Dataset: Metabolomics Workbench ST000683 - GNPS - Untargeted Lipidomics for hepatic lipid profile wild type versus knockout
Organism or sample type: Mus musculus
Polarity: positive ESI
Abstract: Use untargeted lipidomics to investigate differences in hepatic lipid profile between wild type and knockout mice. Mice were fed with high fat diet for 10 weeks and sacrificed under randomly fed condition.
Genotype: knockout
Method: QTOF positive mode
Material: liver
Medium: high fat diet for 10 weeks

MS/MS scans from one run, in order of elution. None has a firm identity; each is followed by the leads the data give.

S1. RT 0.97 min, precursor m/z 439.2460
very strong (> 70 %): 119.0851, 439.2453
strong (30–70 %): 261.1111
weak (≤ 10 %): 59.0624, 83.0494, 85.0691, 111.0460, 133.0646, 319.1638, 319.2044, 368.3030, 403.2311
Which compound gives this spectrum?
Ion formula probably C27H35O5+. Estimated probability 0.57.
Peak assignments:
- 83.0494 C5H7O+
- 119.0851 C9H11+
- 133.0646 C9H9O+
- 261.1111 C15H17O4+
- 319.2044 C23H27O+
- 439.2453 precursor

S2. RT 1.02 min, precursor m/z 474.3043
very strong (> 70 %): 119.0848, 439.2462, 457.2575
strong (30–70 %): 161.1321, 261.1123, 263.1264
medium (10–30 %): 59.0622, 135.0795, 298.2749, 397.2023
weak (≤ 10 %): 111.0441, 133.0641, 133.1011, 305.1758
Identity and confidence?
Neutral losses: C6H8O6 to 298.2749. Fragments with one fitting formula: 133.1011 C10H13+. Formula: undetermined. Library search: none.

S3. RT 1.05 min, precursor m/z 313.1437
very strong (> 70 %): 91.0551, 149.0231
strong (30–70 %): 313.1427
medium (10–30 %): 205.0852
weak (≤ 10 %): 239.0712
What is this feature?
Tentatively Benzyl butyl phthalate, CCCCOC(=O)c1ccccc1C(=O)OCc1ccccc1 or a related isomer (C19H20O4, [M+H]+). Likely class: Benzene and substituted derivatives. Estimated probability 0.53.
Peak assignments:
- 91.0551 C7H7+
- 149.0231 C8H5O3+
- 205.0852 C12H13O3+
- 239.0712 C15H11O3+
- 313.1427 precursor
Ranked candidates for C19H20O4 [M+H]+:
- Benzyl butyl phthalate, CCCCOC(=O)c1ccccc1C(=O)OCc1ccccc1 (0.53)
- not listed (0.47)

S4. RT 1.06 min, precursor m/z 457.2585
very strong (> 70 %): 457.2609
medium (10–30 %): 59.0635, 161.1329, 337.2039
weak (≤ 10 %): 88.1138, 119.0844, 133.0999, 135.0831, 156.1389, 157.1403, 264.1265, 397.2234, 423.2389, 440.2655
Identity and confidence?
Fragments with one fitting formula: 161.1329 C12H17+. Formula: undetermined. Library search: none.

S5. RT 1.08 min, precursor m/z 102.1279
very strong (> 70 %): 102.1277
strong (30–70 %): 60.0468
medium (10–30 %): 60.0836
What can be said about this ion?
Ion formula probably C6H16N+.

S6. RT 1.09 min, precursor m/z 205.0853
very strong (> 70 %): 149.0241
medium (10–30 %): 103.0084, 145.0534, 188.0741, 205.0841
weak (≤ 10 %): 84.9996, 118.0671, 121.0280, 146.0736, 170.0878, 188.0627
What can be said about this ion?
Tentatively Monobutyl phthalate, CCCCOC(=O)c1ccccc1C(=O)O (C12H14O4, [M+H-H2O]+). This scan alone may not settle the call. Estimated probability 0.63.
Peak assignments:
- 121.0280 C7H5O2+
- 149.0241 C8H5O3+
- 205.0841 precursor
Ranked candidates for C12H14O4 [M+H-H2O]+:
- Monobutyl phthalate, CCCCOC(=O)c1ccccc1C(=O)O (0.63)
- Diethyl phthalate, CCOC(=O)c1ccccc1C(=O)OCC (0.03)
- not listed (0.34)

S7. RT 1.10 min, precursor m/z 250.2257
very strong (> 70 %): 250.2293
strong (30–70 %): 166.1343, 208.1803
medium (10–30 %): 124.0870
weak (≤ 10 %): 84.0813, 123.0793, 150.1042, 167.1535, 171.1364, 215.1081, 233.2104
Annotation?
Likely formula C15H27N3 ([M+H]+, ion C15H28N3+). Estimated probability 0.86.
Peak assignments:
- 84.0813 C5H10N+
- 124.0870 C6H10N3+
- 166.1343 C9H16N3+
- 167.1535 C10H19N2+
- 208.1803 C12H22N3+
- 250.2293 precursor

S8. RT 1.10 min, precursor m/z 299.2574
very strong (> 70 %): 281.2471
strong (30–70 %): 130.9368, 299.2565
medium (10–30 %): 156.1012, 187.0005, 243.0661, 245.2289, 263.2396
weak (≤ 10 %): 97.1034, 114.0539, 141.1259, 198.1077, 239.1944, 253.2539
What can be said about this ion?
Composition C18H35O3+; not identified further. This scan alone may not settle the call.

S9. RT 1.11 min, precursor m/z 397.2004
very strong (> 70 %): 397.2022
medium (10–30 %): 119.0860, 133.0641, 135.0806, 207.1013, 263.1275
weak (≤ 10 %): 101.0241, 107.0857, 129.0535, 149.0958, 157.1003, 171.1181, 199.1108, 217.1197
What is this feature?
Ion formula probably C24H29O5+. Estimated probability 0.58.
Peak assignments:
- 101.0241 C4H5O3+
- 107.0857 C8H11+
- 119.0860 C9H11+
- 129.0535 C6H9O3+
- 133.0641 C9H9O+
- 135.0806 C9H11O+
- 149.0958 C10H13O+
- 157.1003 C12H13+
- 171.1181 C13H15+
- 199.1108 C14H15O+
- 207.1013 C12H15O3+
- 263.1275 C15H19O4+
- 397.2022 precursor
Ranked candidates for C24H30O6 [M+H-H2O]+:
- Dimethyldibenzylidene sorbitol, Cc1ccc(C2OC3COC(c4ccc(C)c(C)c4)OC3C(C(O)CO)O2)cc1C (0.10)
- Cc1cc(C)cc(C2OC3COC(c4cc(C)cc(C)c4)OC3C(C(O)CO)O2)c1 (0.03)
- not listed (0.87)

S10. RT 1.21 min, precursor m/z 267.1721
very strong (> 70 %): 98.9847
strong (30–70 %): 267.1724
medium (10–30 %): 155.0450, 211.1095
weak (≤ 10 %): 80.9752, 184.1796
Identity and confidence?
Neutral losses: C4H8 to 211.1095. Tentative formulas, best first: C12H28O4P+ (45% of fragment height). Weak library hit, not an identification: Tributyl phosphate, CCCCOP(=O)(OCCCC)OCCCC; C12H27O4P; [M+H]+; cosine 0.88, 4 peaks.

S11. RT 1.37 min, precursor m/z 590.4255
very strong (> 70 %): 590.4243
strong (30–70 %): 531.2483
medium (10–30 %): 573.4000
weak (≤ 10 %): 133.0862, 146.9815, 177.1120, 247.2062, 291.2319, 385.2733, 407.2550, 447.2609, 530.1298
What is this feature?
Composition C31H60NO9+; not identified further.

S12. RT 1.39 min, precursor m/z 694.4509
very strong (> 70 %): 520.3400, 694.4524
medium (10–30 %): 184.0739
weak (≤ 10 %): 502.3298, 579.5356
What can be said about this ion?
Tentative formulas, best first: C38H64NO10+ (83% of fragment height). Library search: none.

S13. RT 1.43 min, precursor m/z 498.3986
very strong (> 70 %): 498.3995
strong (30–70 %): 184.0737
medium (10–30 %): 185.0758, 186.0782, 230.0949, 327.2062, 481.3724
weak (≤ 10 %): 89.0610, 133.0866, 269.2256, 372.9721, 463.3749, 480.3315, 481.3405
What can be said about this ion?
Neutral losses: NH3 to 481.3724. Fragments with one fitting formula: 89.0610 C4H9O2+. Formula: undetermined. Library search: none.

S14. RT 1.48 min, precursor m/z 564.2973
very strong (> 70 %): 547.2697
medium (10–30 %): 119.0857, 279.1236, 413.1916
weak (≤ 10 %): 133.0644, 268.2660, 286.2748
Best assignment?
Ion formula probably C33H42NO7+. Estimated probability 0.57.
Peak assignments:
- 119.0857 C9H11+
- 133.0644 C9H9O+
- 279.1236 C15H19O5+
- 547.2697 C33H39O7+

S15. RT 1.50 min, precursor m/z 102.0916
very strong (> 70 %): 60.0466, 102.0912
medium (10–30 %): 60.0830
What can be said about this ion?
Ion formula probably C5H12NO+.

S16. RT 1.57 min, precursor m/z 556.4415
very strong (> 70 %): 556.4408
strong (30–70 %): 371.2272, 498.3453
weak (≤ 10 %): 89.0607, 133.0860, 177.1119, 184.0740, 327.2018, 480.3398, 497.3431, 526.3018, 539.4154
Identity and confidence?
Composition C28H62NO9+; not identified further. Estimated probability 1.00.
Peak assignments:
- 89.0607 C4H9O2+
- 133.0860 C6H13O3+
- 177.1119 C8H17O4+
- 327.2018 C14H31O8+
- 371.2272 C16H35O9+
- 539.4154 C28H59O9+
- 556.4408 precursor

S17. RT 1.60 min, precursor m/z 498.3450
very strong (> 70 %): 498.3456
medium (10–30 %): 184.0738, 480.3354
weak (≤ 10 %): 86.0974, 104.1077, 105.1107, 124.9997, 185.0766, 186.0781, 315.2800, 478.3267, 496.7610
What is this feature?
Composition C24H51NO7P+; not identified further. What was isolated is the M+2 isotope of that ion.

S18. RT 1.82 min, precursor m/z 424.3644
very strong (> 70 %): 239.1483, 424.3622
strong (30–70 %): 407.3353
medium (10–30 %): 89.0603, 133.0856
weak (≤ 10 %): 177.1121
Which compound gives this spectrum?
Likely Laureth-5, CCCCCCCCCCCCOCCOCCOCCOCCOCCO or a close isomer (C22H46O6, [M+NH4]+). Estimated probability 0.78.
Peak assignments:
- 239.1483 C10H23O6+
- 407.3353 C22H47O6+
- 424.3622 precursor
Ranked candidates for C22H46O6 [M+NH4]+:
- Laureth-5, CCCCCCCCCCCCOCCOCCOCCOCCOCCO (0.78)
- CCCCCCCCCCC(C)OCCOCCOCCOCCOCCO (0.04)
- not listed (0.18)

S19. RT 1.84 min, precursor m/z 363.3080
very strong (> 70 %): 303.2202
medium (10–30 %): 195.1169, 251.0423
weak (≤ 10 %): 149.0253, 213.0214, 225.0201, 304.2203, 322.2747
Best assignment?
Ion formula probably C20H43O5+. This scan alone may not settle the call. Much of the strong signal is not assigned to this ion.

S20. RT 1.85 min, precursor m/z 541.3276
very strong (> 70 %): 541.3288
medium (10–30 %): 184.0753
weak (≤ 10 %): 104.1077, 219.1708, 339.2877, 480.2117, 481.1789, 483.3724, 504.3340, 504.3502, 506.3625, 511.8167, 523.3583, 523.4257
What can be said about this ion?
Fragments with one fitting formula: 104.1077 C5H14NO+. Possible markers: 104.1077 (choline). Formula: undetermined. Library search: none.

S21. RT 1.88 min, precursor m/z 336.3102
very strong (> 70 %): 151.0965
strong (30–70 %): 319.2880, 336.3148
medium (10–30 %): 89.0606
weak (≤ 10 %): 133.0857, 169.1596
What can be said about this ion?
Likely Triethylene Glycol Monododecyl Ether, CCCCCCCCCCCCOCCOCCOCCO or a close isomer (C18H38O4, [M+NH4]+). Estimated probability 0.80.
Peak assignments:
- 151.0965 C6H15O4+
- 169.1596 C11H21O+
Ranked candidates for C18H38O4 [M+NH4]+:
- Triethylene Glycol Monododecyl Ether, CCCCCCCCCCCCOCCOCCOCCO (0.80)
- 2-[2-[2-(10-methylundecoxy)ethoxy]ethoxy]ethanol, CC(C)CCCCCCCCCOCCOCCOCCO (0.03)
- not listed (0.17)

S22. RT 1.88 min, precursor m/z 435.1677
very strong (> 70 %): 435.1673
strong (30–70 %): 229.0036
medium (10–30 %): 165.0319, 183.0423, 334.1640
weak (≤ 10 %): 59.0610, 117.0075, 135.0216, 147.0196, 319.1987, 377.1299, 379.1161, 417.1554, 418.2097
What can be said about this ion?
Likely formula C19H32O7P2 ([M+H]+, ion C19H33O7P2+). This scan alone may not settle the call. Estimated probability 0.76.
Peak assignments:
- 147.0196 C5H8O3P+
- 165.0319 C5H10O4P+
- 377.1299 C16H27O6P2+
- 435.1673 precursor
Ranked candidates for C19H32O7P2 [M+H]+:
- CC(C)(C)c1ccc(OP2OCC(CO)(COP(O)O)CO2)c(C(C)(C)C)c1 (in silico) (0.13)
- not listed (0.87)

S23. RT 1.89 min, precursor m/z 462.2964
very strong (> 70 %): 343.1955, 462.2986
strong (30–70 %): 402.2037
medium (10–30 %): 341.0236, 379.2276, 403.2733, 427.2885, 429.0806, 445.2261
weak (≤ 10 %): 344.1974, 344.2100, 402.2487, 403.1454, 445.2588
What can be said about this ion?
Composition C23H45NO6P+; not identified further. This ion alone may not settle the call.

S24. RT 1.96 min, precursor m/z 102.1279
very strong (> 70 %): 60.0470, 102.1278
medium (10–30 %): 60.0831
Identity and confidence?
Ion formula probably C6H16N+.

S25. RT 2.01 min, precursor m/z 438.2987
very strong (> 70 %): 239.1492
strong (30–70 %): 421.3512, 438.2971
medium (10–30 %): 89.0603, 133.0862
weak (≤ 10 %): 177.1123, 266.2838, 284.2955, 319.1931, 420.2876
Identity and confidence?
Ion formula probably C21H45NO6P+.

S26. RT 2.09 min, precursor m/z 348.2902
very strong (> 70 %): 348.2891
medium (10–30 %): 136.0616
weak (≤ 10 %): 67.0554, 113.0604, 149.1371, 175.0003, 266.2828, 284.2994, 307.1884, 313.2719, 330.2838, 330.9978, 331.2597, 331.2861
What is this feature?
Ion formula probably C22H38NO2+.

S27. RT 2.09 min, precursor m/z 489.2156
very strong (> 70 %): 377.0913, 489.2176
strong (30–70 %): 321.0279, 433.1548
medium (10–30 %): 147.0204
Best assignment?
Ion formula probably C23H39O7P2+. This ion alone may not settle the call. Estimated probability 0.80.
Peak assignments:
- 147.0204 C5H8O3P+
- 321.0279 C11H15O7P2+
- 377.0913 C15H23O7P2+
- 433.1548 C19H31O7P2+
- 489.2176 precursor

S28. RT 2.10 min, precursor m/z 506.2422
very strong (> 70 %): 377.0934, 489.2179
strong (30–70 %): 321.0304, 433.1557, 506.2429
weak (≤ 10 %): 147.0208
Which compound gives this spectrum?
Likely formula C23H38O7P2 ([M+NH4]+, ion C23H42NO7P2+). Estimated probability 0.81.
Peak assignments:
- 147.0208 C5H8O3P+
- 321.0304 C11H15O7P2+
- 377.0934 C15H23O7P2+
- 433.1557 C19H31O7P2+
- 489.2179 C23H39O7P2+
- 506.2429 precursor
Ranked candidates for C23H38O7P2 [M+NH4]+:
- CC(C)(C)c1cc(C(C)(C)C)c(OP2OCC3(CO2)COP(=O)(O)OC3)c(C(C)(C)C)c1 (in silico) (0.18)
- not listed (0.82)

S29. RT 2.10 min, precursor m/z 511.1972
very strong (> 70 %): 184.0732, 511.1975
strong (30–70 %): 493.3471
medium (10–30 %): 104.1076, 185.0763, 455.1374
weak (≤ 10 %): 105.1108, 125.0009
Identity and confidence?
Neutral losses: C4H8 to 455.1374. Fragments with one fitting formula: 104.1076 C5H14NO+. Possible markers: 104.1076 (choline). Formula: undetermined. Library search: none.
